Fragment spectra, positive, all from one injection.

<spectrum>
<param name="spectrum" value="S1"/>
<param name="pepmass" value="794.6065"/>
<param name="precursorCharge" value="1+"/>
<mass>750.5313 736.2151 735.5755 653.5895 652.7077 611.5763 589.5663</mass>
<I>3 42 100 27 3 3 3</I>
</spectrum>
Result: Composition C44H86NNaO7P+; not identified further. A better scan would help confirm this. Observed at 21.9 min.

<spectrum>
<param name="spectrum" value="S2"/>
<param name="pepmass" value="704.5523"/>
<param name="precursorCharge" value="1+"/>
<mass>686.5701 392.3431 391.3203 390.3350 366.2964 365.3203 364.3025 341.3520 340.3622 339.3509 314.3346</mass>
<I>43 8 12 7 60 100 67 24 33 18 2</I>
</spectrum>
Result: Tentative composition C39H77NO7P+. What was isolated is the M+2 isotope of that ion. Estimated probability 0.63. Observed at 21.9 min.

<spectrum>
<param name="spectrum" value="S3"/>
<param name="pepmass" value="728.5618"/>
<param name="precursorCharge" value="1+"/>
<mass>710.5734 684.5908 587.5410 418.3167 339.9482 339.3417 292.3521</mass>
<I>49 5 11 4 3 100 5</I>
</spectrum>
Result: Tentative composition C41H79NO7P+. A better scan would help confirm this. Some main peaks are unassigned, so the spectrum may be mixed. Observed at 21.9 min.

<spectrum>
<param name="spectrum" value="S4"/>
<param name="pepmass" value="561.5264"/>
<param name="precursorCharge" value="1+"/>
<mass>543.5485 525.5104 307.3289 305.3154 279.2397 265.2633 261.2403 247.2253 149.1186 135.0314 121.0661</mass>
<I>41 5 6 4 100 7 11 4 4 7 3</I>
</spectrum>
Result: Tentative composition C37H69O3+. A better scan would help confirm this. Some main peaks are unassigned, so the spectrum may be mixed. Observed at 22.0 min.

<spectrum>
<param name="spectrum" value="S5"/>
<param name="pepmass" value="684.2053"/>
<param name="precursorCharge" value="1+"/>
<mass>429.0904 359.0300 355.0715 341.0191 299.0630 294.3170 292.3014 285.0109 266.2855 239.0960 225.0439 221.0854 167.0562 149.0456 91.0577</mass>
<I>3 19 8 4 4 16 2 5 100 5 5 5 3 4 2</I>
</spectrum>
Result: Likely siloxane background ion. Estimated probability 0.95. Observed at 22.0 min.

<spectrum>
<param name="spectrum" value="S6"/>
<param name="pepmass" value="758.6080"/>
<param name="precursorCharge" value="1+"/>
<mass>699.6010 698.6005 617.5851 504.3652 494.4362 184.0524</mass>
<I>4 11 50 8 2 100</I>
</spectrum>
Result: Tentative composition C43H85NO7P+. Observed at 22.0 min.

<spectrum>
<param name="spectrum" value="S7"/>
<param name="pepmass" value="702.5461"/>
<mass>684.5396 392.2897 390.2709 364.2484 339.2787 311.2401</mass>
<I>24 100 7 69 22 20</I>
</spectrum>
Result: Tentative composition C39H77NO7P+. A better scan would help confirm this. Observed at 22.2 min.

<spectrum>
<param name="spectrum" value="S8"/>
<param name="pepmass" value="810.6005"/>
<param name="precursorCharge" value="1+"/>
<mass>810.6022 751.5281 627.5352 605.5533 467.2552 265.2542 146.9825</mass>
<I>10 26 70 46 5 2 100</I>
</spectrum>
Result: Tentative composition C44H86NNaO8P+. A better scan would help confirm this. Estimated probability 0.83. Observed at 22.3 min.
Assigned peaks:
146.9825 C2H5NaO4P+
467.2552 C23H41NaO6P+
627.5352 C39H72NaO4+
751.5281 C41H77NaO8P+ (loss of C3H9N)
810.6022 precursor

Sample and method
Species: Homo sapiens
Acquired on: LTQ Orbitrap Velos
Treatment: viral protein NSP7 plasmid
Material: cells
Strain: HEK293T
Time: 48 h
Study: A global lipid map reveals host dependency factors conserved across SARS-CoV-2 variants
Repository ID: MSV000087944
